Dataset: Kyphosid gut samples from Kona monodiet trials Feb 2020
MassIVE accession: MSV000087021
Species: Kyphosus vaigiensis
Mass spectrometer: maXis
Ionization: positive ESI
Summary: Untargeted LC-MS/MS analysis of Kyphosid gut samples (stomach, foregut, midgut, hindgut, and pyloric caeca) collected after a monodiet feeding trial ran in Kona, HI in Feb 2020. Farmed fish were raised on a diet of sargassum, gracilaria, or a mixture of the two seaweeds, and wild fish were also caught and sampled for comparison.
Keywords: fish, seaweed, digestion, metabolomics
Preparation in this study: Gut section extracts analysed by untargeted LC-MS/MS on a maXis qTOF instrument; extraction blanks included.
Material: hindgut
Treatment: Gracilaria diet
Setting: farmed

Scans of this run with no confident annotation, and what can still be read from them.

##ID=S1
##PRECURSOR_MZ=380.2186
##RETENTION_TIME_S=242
86.0968	0.281 = C5H12N+
101.0718	0.150 = C4H9N2O+
110.0719	0.125 = C5H8N3+
120.0807	0.328 = C8H10N+
129.1024	0.125 = C6H13N2O+
142.1221	0.215 = C8H16NO+
143.1187	0.104 = C7H15N2O+
166.0856	0.120 = C9H12NO2+
173.1278	0.134 = C8H17N2O2+
187.1441	1.000 = C9H19N2O2+ (loss of C10H11NO3)
188.1501	0.134
201.1232	0.128 = C9H17N2O3+ (loss of C10H13NO2)
221.1297	0.120
267.1349	0.088 = C13H19N2O4+ (loss of C6H11NO)
$$$$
Tentatively Thr-Ile-Phe, CCC(C)C(NC(=O)C(N)C(C)O)C(=O)NC(Cc1ccccc1)C(=O)O or a related isomer (C19H29N3O5, [M+H]+). Class: Polypeptides. Confidence 0.52.
Structure candidates for C19H29N3O5 [M+H]+, most likely first: Thr-Ile-Phe, CCC(C)C(NC(=O)C(N)C(C)O)C(=O)NC(Cc1ccccc1)C(=O)O, p=8%; Ile-Thr-Phe, CCC(C)C(N)C(=O)NC(C(=O)NC(Cc1ccccc1)C(=O)O)C(C)O, p=5%; Leu-Thr-Phe, CC(C)CC(N)C(=O)NC(C(=O)NC(Cc1ccccc1)C(=O)O)C(C)O, p=4%; Thr-Leu-Phe, CC(C)CC(NC(=O)C(N)C(C)O)C(=O)NC(Cc1ccccc1)C(=O)O, p=4%; none of these, p=79%

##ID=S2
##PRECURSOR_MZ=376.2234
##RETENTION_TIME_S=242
86.0968	0.531 = C5H12N+
102.0541	0.063 = C4H8NO2+
110.0727	0.127
116.0707	0.420 = C5H10NO2+
120.0807	1.000 = C8H10N+
121.0829	0.104
129.1035	0.060
132.1006	0.060
187.1440	0.108 = C9H19N2O2+ (loss of C11H11NO2)
197.1272	0.098
215.1375	0.086
233.1646	0.341 = C14H21N2O+ (loss of C6H9NO3)
243.1331	0.105 = C11H19N2O4+ (loss of C9H11N)
333.1676	0.068
$$$$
Tentatively Leu-Phe-Pro, CC(C)CC(N)C(=O)NC(Cc1ccccc1)C(=O)N1CCCC1C(=O)O or a related isomer (C20H29N3O4, [M+H]+). Confidence 0.52.
Structure candidates for C20H29N3O4 [M+H]+, most likely first: Leu-Phe-Pro, CC(C)CC(N)C(=O)NC(Cc1ccccc1)C(=O)N1CCCC1C(=O)O, p=24%; Ile-Phe-Pro, CCC(C)C(N)C(=O)NC(Cc1ccccc1)C(=O)N1CCCC1C(=O)O, p=9%; Phe-Leu-Pro, CC(C)CC(NC(=O)C(N)Cc1ccccc1)C(=O)N1CCCC1C(=O)O, p=4%; Phe-Ile-Pro, CCC(C)C(NC(=O)C(N)Cc1ccccc1)C(=O)N1CCCC1C(=O)O, p=4%; none of these, p=59%

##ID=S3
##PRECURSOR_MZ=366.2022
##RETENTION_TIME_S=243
86.0969	0.314 = C5H12N+
87.0999	0.046
110.0717	0.056 = C5H8N3+
120.0810	0.613 = C8H10N+
128.1064	0.146 = C7H14NO+
129.1019	0.088 = C6H13N2O+
136.0767	0.056
152.0535	0.073
166.0874	0.133
173.1284	1.000 = C8H17N2O2+ (loss of C10H11NO3)
174.1324	0.068
207.1158	0.042
$$$$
Tentatively Ser-Leu-Phe, CC(C)CC(NC(=O)C(N)CO)C(=O)NC(Cc1ccccc1)C(=O)O or a related isomer (C18H27N3O5, [M+H]+). Class: Polypeptides. Confidence 0.52.
Structure candidates for C18H27N3O5 [M+H]+, most likely first: Ser-Leu-Phe, CC(C)CC(NC(=O)C(N)CO)C(=O)NC(Cc1ccccc1)C(=O)O, p=26%; Ser-Ile-Phe, CCC(C)C(NC(=O)C(N)CO)C(=O)NC(Cc1ccccc1)C(=O)O, p=7%; none of these, p=67%

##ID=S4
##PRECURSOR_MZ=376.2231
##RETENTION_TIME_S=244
86.0970	0.763 = C5H12N+
87.1002	0.065
110.0721	0.124 = C5H8N3+
116.0702	0.331 = C5H10NO2+
120.0811	1.000 = C8H10N+
129.1019	0.116 = C6H13N2O+
143.1170	0.092 = C7H15N2O+
166.0876	0.088
187.1416	0.075
199.1791	0.233
233.1648	0.214 = C14H21N2O+ (loss of C6H9NO3)
243.1338	0.089 = C11H19N2O4+ (loss of C9H11N)
263.1413	0.108 = C17H17N3+•
333.1716	0.065
$$$$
Tentatively Leu-Phe-Pro, CC(C)CC(N)C(=O)NC(Cc1ccccc1)C(=O)N1CCCC1C(=O)O or a related isomer (C20H29N3O4, [M+H]+). Confidence 0.52.
Structure candidates for C20H29N3O4 [M+H]+, most likely first: Leu-Phe-Pro, CC(C)CC(N)C(=O)NC(Cc1ccccc1)C(=O)N1CCCC1C(=O)O, p=25%; Ile-Phe-Pro, CCC(C)C(N)C(=O)NC(Cc1ccccc1)C(=O)N1CCCC1C(=O)O, p=9%; Phe-Leu-Pro, CC(C)CC(NC(=O)C(N)Cc1ccccc1)C(=O)N1CCCC1C(=O)O, p=4%; Phe-Ile-Pro, CCC(C)C(NC(=O)C(N)Cc1ccccc1)C(=O)N1CCCC1C(=O)O, p=4%; none of these, p=58%

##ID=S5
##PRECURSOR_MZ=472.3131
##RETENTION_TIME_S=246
86.0968	1.000 = C5H12N+
102.0560	0.201
120.0814	0.251 = C8H10N+
132.1007	0.250
185.1642	0.574 = C10H21N2O+
197.1273	0.523 = C8H15N5O+•
199.1800	0.237 = C11H23N2O+
201.1236	0.557 = C9H17N2O3+
213.1593	0.253 = C11H21N2O2+
215.1388	0.791 = C10H19N2O3+
229.1173	0.398
231.1726	0.189 = C14H21N3+•
242.1505	0.402 = C11H20N3O3+
243.1336	0.895 = C11H19N2O4+
$$$$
Best ion formula, uncertain: C22H42N5O6+. This scan alone may not settle the call. Confidence 0.73.

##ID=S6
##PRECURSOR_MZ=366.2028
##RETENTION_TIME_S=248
84.0443	0.060 = C4H6NO+
84.0810	0.070 = C5H10N+
86.0971	0.399 = C5H12N+
87.0997	0.042
110.0710	0.083 = C5H8N3+
120.0810	0.302 = C8H10N+
121.0828	0.072
128.1065	0.084 = C7H14NO+
129.1017	0.086 = C6H13N2O+
159.0927	0.043
166.0868	0.059 = C9H12NO2+
173.1285	1.000 = C8H17N2O2+ (loss of C10H11NO3)
174.1324	0.107
207.1110	0.071
$$$$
Tentatively Ser-Leu-Phe, CC(C)CC(NC(=O)C(N)CO)C(=O)NC(Cc1ccccc1)C(=O)O or a related isomer (C18H27N3O5, [M+H]+). Class: Polypeptides. Confidence 0.52.
Structure candidates for C18H27N3O5 [M+H]+, most likely first: Ser-Leu-Phe, CC(C)CC(NC(=O)C(N)CO)C(=O)NC(Cc1ccccc1)C(=O)O, p=26%; Ser-Ile-Phe, CCC(C)C(NC(=O)C(N)CO)C(=O)NC(Cc1ccccc1)C(=O)O, p=7%; none of these, p=67%

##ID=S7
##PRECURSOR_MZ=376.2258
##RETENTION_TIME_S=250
86.0971	1.000 = C5H12N+
104.0535	0.125 = C4H10NS+
120.0808	0.869 = C8H10N+
136.0764	0.089 = C8H10NO+
143.1183	0.131 = C7H15N2O+
146.0597	0.213 = C9H8NO+
166.0856	0.125 = C9H12NO2+
169.1325	0.093
172.1159	0.379 = C9H18NS+
185.1650	0.644 = C10H21N2O+ (loss of C7H13NO3S)
188.0707	0.404 = C11H10NO2+ (loss of C6H24N2O2S)
217.1367	0.413 = C10H21N2OS+ (loss of C7H13NO3)
219.1486	0.096
265.1557	0.111 = C14H21N2O3+ (loss of C3H13NOS)
$$$$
Likely formula C17H33N3O4S ([M+H]+, ion C17H34N3O4S+). This scan alone may not settle the call. Confidence 0.78.

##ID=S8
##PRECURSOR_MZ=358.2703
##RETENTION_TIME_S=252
86.0970	1.000 = C5H12N+
102.0550	0.065 = C4H8NO2+
110.0698	0.116
116.0718	0.066
120.0803	0.094 = C8H10N+
124.0765	0.069 = C7H10NO+
125.0799	0.086
129.1019	0.101 = C6H13N2O+
136.0763	0.098 = C8H10NO+
147.1121	0.067 = C6H15N2O2+
199.1799	0.300 = C11H23N2O+ (loss of C7H13NO3)
201.1230	0.061 = C9H17N2O3+ (loss of C9H19NO)
227.1771	0.070
343.1649	0.089
$$$$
Tentatively Leu-Leu-Ile, CCC(C)C(NC(=O)C(CC(C)C)NC(=O)C(N)CC(C)C)C(=O)O or a related isomer (C18H35N3O4, [M+H]+). Confidence 0.51.
Structure candidates for C18H35N3O4 [M+H]+, most likely first: Leu-leu-leu, CC(C)CC(N)C(=O)NC(CC(C)C)C(=O)NC(CC(C)C)C(=O)O, p=13%; Leu-Leu-Ile, CCC(C)C(NC(=O)C(CC(C)C)NC(=O)C(N)CC(C)C)C(=O)O, p=4%; Ile-Ile-Ile, CCC(C)C(N)C(=O)NC(C(=O)NC(C(=O)O)C(C)CC)C(C)CC, p=3%; none of these, p=80%

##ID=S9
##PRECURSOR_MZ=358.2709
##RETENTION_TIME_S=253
86.0969	1.000 = C5H12N+
87.0998	0.091
110.0694	0.116
120.0807	0.074 = C8H10N+
124.0759	0.069 = C7H10NO+
125.0826	0.061
129.1019	0.053 = C6H13N2O+
132.1017	0.057 = C6H14NO2+
147.1116	0.052
173.1245	0.040
199.1796	0.390 = C11H23N2O+ (loss of C7H13NO3)
200.1847	0.063
245.1849	0.186 = C12H25N2O3+ (loss of C6H11NO)
343.1693	0.059
$$$$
Likely formula C18H35N3O4 ([M+H]+, ion C18H36N3O4+). Confidence 0.94.
Structure candidates for C18H35N3O4 [M+H]+, most likely first: Leu-leu-leu, CC(C)CC(N)C(=O)NC(CC(C)C)C(=O)NC(CC(C)C)C(=O)O, p=15%; Ile-Ile-Ile, CCC(C)C(N)C(=O)NC(C(=O)NC(C(=O)O)C(C)CC)C(C)CC, p=4%; none of these, p=81%

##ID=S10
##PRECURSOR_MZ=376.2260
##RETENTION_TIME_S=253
86.0968	0.311 = C5H12N+
104.0534	0.140 = C4H10NS+
120.0806	1.000 = C8H10N+
136.0759	0.057 = C8H10NO+
169.1340	0.090 = C9H17N2O+
172.1156	0.354 = C9H18NS+
173.1215	0.047
185.1650	0.063 = C10H21N2O+ (loss of C7H13NO3S)
188.0723	0.050
217.1365	0.467 = C10H21N2OS+ (loss of C7H13NO3)
218.1407	0.065
219.1480	0.096
233.1624	0.053
279.1717	0.056
$$$$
Tentatively Met-Leu-Leu, CSCCC(N)C(=O)NC(CC(C)C)C(=O)NC(CC(C)C)C(=O)O or a related isomer (C17H33N3O4S, [M+H]+). This scan alone may not settle the call. Confidence 0.51.

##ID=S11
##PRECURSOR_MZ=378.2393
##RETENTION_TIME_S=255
86.0970	0.931 = C5H12N+
104.0530	0.087
110.0715	0.052 = C5H8N3+
120.0808	1.000 = C8H10N+
129.1029	0.053 = C6H13N2O+
166.0863	0.279 = C9H12NO2+
172.1160	0.174
180.1015	0.099 = C10H14NO2+ (loss of C10H18N2O2)
185.1649	0.750 = C10H21N2O+ (loss of C10H11NO3)
186.1669	0.089
213.1611	0.074
217.1369	0.156
231.1696	0.048 = C11H23N2O3+ (loss of C9H9NO)
279.1698	0.072 = C15H23N2O3+ (loss of C5H9NO)
$$$$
Tentatively Val-Ile-Phe, CCC(C)C(NC(=O)C(N)C(C)C)C(=O)NC(Cc1ccccc1)C(=O)O or a related isomer (C20H31N3O4, [M+H]+). Class: Polypeptides. Confidence 0.52.
Structure candidates for C20H31N3O4 [M+H]+, most likely first: Val-Leu-Phe, CC(C)CC(NC(=O)C(N)C(C)C)C(=O)NC(Cc1ccccc1)C(=O)O, p=19%; Val-Ile-Phe, CCC(C)C(NC(=O)C(N)C(C)C)C(=O)NC(Cc1ccccc1)C(=O)O, p=8%; none of these, p=73%

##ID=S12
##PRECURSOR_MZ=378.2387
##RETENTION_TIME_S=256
86.0970	0.414 = C5H12N+
110.0701	0.055
120.0811	1.000 = C8H10N+
121.0835	0.131
129.1021	0.045 = C6H13N2O+
166.0848	0.126
172.1150	0.117
180.1031	0.059
185.1646	0.304 = C10H21N2O+ (loss of C10H11NO3)
186.1669	0.051
217.1380	0.085
219.1493	0.128 = C13H19N2O+ (loss of C7H13NO3)
$$$$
Tentatively Val-Ile-Phe, CCC(C)C(NC(=O)C(N)C(C)C)C(=O)NC(Cc1ccccc1)C(=O)O or a related isomer (C20H31N3O4, [M+H]+). Class: Polypeptides. Confidence 0.52.
Structure candidates for C20H31N3O4 [M+H]+, most likely first: Val-Leu-Phe, CC(C)CC(NC(=O)C(N)C(C)C)C(=O)NC(Cc1ccccc1)C(=O)O, p=19%; Val-Ile-Phe, CCC(C)C(NC(=O)C(N)C(C)C)C(=O)NC(Cc1ccccc1)C(=O)O, p=8%; none of these, p=73%

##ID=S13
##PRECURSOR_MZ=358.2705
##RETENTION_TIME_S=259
86.0970	1.000 = C5H12N+
87.1003	0.057
120.0812	0.044 = C8H10N+
129.1020	0.052 = C6H13N2O+
132.1017	0.043 = C6H14NO2+
199.1805	0.457 = C11H23N2O+ (loss of C7H13NO3)
200.1843	0.041
227.1770	0.041
245.1848	0.123
$$$$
Likely formula C18H35N3O4 ([M+H]+, ion C18H36N3O4+). Confidence 0.96.
Structure candidates for C18H35N3O4 [M+H]+, most likely first: Leu-leu-leu, CC(C)CC(N)C(=O)NC(CC(C)C)C(=O)NC(CC(C)C)C(=O)O, p=15%; Ile-Ile-Ile, CCC(C)C(N)C(=O)NC(C(=O)NC(C(=O)O)C(C)CC)C(C)CC, p=4%; none of these, p=81%

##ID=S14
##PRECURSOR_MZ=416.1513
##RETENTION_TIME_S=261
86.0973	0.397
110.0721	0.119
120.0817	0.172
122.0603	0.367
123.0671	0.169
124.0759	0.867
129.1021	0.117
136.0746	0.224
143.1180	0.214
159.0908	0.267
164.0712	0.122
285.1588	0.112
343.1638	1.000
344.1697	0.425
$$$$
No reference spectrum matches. No formula scored well. Fragments with one fitting formula: 143.1180 C7H15N2O+, 129.1021 C6H13N2O+, 124.0759 C7H10NO+, 122.0603 C7H8NO+.

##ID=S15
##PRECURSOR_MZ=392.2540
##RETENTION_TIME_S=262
86.0972	1.000 = C5H12N+
120.0808	0.696 = C8H10N+
121.0854	0.062
124.0745	0.053
129.1022	0.055 = C6H13N2O+
130.0643	0.046 = C9H8N+
159.0903	0.109
166.0864	0.167 = C9H12NO2+
199.1799	0.502 = C11H23N2O+ (loss of C10H11NO3)
200.1806	0.057
227.1748	0.069 = C12H23N2O2+ (loss of C9H11NO2)
233.1652	0.140 = C14H21N2O+ (loss of C7H13NO3)
279.1691	0.225 = C15H23N2O3+ (loss of C6H11NO)
343.1651	0.057
$$$$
Tentatively Leu-Ile-Phe, CCC(C)C(NC(=O)C(N)CC(C)C)C(=O)NC(Cc1ccccc1)C(=O)O or a related isomer (C21H33N3O4, [M+H]+). Class: Polypeptides. Confidence 0.52.
Structure candidates for C21H33N3O4 [M+H]+, most likely first: Leu-Leu-Phe, CC(C)CC(N)C(=O)NC(CC(C)C)C(=O)NC(Cc1ccccc1)C(=O)O, p=14%; Ile-Leu-Phe, CCC(C)C(N)C(=O)NC(CC(C)C)C(=O)NC(Cc1ccccc1)C(=O)O, p=5%; Ile-Ile-Phe, CCC(C)C(N)C(=O)NC(C(=O)NC(Cc1ccccc1)C(=O)O)C(C)CC, p=4%; Leu-Ile-Phe, CCC(C)C(NC(=O)C(N)CC(C)C)C(=O)NC(Cc1ccccc1)C(=O)O, p=3%; none of these, p=74%

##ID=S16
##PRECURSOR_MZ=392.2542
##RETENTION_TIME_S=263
86.0970	1.000 = C5H12N+
87.1008	0.087
120.0812	0.523 = C8H10N+
121.0830	0.055
129.1026	0.083 = C6H13N2O+
159.0904	0.070
166.0856	0.112 = C9H12NO2+
175.1189	0.041
199.1801	0.445 = C11H23N2O+ (loss of C10H11NO3)
200.1827	0.065
227.1772	0.048
233.1645	0.088 = C14H21N2O+ (loss of C7H13NO3)
279.1702	0.146 = C15H23N2O3+ (loss of C6H11NO)
343.1641	0.056
$$$$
Tentatively Leu-Ile-Phe, CCC(C)C(NC(=O)C(N)CC(C)C)C(=O)NC(Cc1ccccc1)C(=O)O or a related isomer (C21H33N3O4, [M+H]+). Class: Polypeptides. Confidence 0.52.
Structure candidates for C21H33N3O4 [M+H]+, most likely first: Leu-Leu-Phe, CC(C)CC(N)C(=O)NC(CC(C)C)C(=O)NC(Cc1ccccc1)C(=O)O, p=14%; Ile-Leu-Phe, CCC(C)C(N)C(=O)NC(CC(C)C)C(=O)NC(Cc1ccccc1)C(=O)O, p=5%; Ile-Ile-Phe, CCC(C)C(N)C(=O)NC(C(=O)NC(Cc1ccccc1)C(=O)O)C(C)CC, p=4%; Leu-Ile-Phe, CCC(C)C(NC(=O)C(N)CC(C)C)C(=O)NC(Cc1ccccc1)C(=O)O, p=3%; none of these, p=74%

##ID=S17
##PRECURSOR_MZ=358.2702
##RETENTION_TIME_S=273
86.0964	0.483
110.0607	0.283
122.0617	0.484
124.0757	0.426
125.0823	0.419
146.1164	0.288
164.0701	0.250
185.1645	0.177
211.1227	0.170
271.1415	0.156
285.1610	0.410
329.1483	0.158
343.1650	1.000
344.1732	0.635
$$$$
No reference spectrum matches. No formula scored well. Fragments with one fitting formula: 125.0823 C5H9N4+, 124.0757 C7H10NO+, 110.0607 C6H8NO+, 86.0964 C5H12N+. Often a marker: 86.0964 (leucine or isoleucine immonium); isomers are possible.

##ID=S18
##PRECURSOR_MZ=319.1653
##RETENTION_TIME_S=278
106.0655	0.083 = C7H8N+
120.0806	0.045 = C8H10N+ (loss of C9H13NO4)
132.0810	0.044 = C9H10N+ (loss of C8H13NO4)
134.0595	0.265 = C8H8NO+ (loss of C9H15NO3)
135.0671	0.095
136.0763	0.056 = C8H10NO+ (loss of C9H13NO3)
148.0755	1.000 = C9H10NO+ (loss of C8H13NO3)
149.0805	0.120
166.0859	0.624 = C9H12NO2+ (loss of C8H11NO2)
167.0882	0.080
176.0706	0.143 = C10H10NO2+ (loss of C7H13NO2)
194.0811	0.517 = C10H12NO3+ (loss of C7H11NO)
195.0838	0.045
$$$$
Likely formula C17H22N2O4 ([M+H]+, ion C17H23N2O4+). Confidence 0.88.

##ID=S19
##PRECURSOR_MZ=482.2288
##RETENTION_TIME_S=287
124.0762	0.082 = C7H10NO+
166.0867	0.079 = C9H12NO2+
180.1020	0.066 = C10H14NO2+
226.1107	0.054
271.1449	0.188 = C16H19N2O2+
299.1380	0.211 = C17H19N2O3+ (loss of C9H13NO3)
329.1537	0.135 = C23H21O2+ (loss of C3H11N3O4)
330.1570	0.290 = C18H22N2O4+•
331.1647	0.240 = C18H23N2O4+ (loss of C8H9NO2)
332.1710	0.076
358.1521	0.678 = C19H22N2O5+•
359.1593	1.000 = C19H23N2O5+ (loss of C7H9NO)
360.1640	0.161
482.2323	0.055 = C26H32N3O6+ precursor
$$$$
Likely formula C26H31N3O6 ([M+H]+, ion C26H32N3O6+). Class: Tetrapyrroles and derivatives. Confidence 0.78.

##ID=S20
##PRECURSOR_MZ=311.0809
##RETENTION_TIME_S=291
92.0501	0.173 = C6H6N+ from *c1ccc(N)cc1
108.0445	0.424 = C6H6NO+
141.0530	0.052
154.0611	0.111 = C6H8N3O2+ from *Nc1cc(OC)nc(OC)n1
155.0683	0.067
156.0113	0.342 = C6H6NO2S+ from *S(=O)(=O)c1ccc(N)cc1
156.0767	1.000 = C6H10N3O2+ from *Nc1cc(OC)nc(OC)n1
157.0795	0.076
173.0584	0.075
218.0225	0.070 = C6H8N3O4S+ from *S(=O)(=O)Nc1cc(OC)nc(OC)n1
230.0794	0.041
245.1031	0.095 = C12H13N4O2+ (loss of H2O2S)
311.0805	0.142 = C12H15N4O4S+ precursor
$$$$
Likely Sulfadimethoxine, COc1cc(NS(=O)(=O)c2ccc(N)cc2)nc(OC)n1 (C12H14N4O4S, [M+H]+). Class: Benzene and substituted derivatives. Confidence 0.79.
Structure candidates for C12H14N4O4S [M+H]+, most likely first: Sulfadimethoxine, COc1cc(NS(=O)(=O)c2ccc(N)cc2)nc(OC)n1, p=79%; sulphamoprine, COc1cc(OC)nc(NS(=O)(=O)c2ccc(N)cc2)n1, p=9%; Sulfadoxine, COc1ncnc(NS(=O)(=O)c2ccc(N)cc2)c1OC, p=5%; none of these, p=7%

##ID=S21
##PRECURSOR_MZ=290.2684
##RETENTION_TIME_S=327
88.0765	0.226 = C4H10NO+
118.0858	0.105 = C5H12NO2+ (loss of C11H24O)
122.0817	0.054 = C4H12NO3+ (loss of C12H24)
242.2474	1.000 = C15H32NO+ (loss of CH4O2)
243.2498	0.139
290.2690	0.323 = C16H36NO3+ precursor
$$$$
Likely formula C16H35NO3 ([M+H]+, ion C16H36NO3+). Class: Organonitrogen compounds. Confidence 0.81.
Structure candidates for C16H35NO3 [M+H]+, most likely first: N,N-bis(2-hydroxyethyl)dodecan-1-amine oxide, CCCCCCCCCCCC[N+]([O-])(CCO)CCO, p=46%; none of these, p=54%

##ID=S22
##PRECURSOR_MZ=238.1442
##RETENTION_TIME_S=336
91.0539	0.064 = C7H7+ (loss of C6H13NO3)
109.0655	0.063 = C7H9O+ (loss of C6H11NO2)
119.0871	0.078
136.1107	0.191
137.0952	0.055 = C9H13O+ (loss of C4H7NO2)
148.0776	0.170
149.0783	0.050
150.1245	0.046
178.1222	1.000 = C11H16NO+ (loss of C2H4O2)
179.1259	0.150
238.1433	0.145 = C13H20NO3+ precursor
$$$$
Likely formula C13H19NO3 ([M+H]+, ion C13H20NO3+). This scan alone may not settle the call. Confidence 0.83.

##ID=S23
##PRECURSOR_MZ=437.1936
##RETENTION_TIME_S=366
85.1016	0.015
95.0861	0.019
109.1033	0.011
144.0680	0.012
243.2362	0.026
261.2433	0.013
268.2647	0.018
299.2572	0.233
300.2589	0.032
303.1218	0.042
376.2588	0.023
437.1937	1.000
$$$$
Best ion formula, uncertain: C24H30NaO6+.

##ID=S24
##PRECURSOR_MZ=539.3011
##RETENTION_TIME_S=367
184.0739	0.045
423.3243	0.069
441.3345	0.695 = C27H46NaO3+ (loss of H2O4S)
442.3368	0.193
459.3446	1.000 = C27H48NaO4+ (loss of SO3)
460.3476	0.317
461.3484	0.041
$$$$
Likely formula C27H48O7S ([M+Na]+, ion C27H48NaO7S+). Class: Steroids and steroid derivatives. Confidence 0.87.

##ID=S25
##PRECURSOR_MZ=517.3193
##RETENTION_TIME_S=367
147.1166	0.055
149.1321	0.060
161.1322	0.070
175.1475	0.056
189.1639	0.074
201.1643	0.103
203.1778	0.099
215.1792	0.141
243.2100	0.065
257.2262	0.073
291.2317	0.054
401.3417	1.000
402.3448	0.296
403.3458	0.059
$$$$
Likely formula C27H48O7S ([M+H]+, ion C27H49O7S+).

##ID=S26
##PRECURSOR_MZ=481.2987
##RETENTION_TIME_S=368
95.0859	0.147 = C7H11+
109.1008	0.121 = C8H13+
135.1161	0.176 = C10H15+
147.1168	0.178 = C11H15+
149.1315	0.132 = C11H17+
161.1324	0.227 = C12H17+
163.1483	0.136 = C12H19+
175.1478	0.137 = C13H19+
189.1638	0.177 = C14H21+
201.1638	0.198 = C15H21+
203.1793	0.186 = C15H23+
215.1800	0.452 = C16H23+
401.3416	1.000 = C27H45O2+ (loss of SO3)
402.3441	0.276
$$$$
Likely formula C27H48O7S ([M+H-2H2O]+, ion C27H45O5S+). Class: Steroids and steroid derivatives. Confidence 0.82.

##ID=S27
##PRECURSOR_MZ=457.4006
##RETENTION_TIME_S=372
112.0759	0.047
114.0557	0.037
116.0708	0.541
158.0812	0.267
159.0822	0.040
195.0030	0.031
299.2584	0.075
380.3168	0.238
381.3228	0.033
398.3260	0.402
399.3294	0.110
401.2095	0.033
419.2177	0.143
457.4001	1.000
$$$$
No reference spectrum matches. Candidate ion formulas, none certain: C26H53N2O4+ (score 0.48, explains 60%). Precursor loses C3H9N to 398.3260. Fragments with one fitting formula: 158.0812 C7H12NO3+, 116.0708 C5H10NO2+, 112.0759 C6H10NO+.

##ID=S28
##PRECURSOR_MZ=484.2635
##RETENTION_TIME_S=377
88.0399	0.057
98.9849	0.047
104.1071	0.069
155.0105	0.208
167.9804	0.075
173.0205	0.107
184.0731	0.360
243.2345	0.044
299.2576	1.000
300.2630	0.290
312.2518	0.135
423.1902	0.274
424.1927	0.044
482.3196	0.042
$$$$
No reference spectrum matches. No formula scored well. Fragments with one fitting formula: 104.1071 C5H14NO+, 88.0399 C3H6NO2+.

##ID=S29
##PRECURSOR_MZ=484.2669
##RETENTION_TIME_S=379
88.0393	0.098 = C3H6NO2+
95.0860	0.050 = C7H11+
98.9843	0.087 = H4O4P+
155.0095	0.203 = C3H8O5P+
173.0211	0.111 = C3H10O6P+
184.0736	0.152 = C5H15NO4P+
299.2579	1.000 = C18H35O3+ (loss of C3H8NO6P)
300.2624	0.225
312.2537	0.127 = C18H34NO3+ (loss of C3H9O6P)
423.1868	0.058
445.2352	0.061
$$$$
A weak lead: LPS 15:0, C21H42NO9P, [M+H]+. Confidence 0.60.
